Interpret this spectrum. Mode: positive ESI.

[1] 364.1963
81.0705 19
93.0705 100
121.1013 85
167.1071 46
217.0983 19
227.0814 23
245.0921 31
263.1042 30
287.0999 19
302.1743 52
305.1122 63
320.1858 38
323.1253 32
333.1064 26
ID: C16H30NO8+; most likely C16H26O8 as [M+NH4]+. No structure assigned. CE 27.5.

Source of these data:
Source given for the study: Schisandra chinensis
Mass spectrometer: Q Exactive
Data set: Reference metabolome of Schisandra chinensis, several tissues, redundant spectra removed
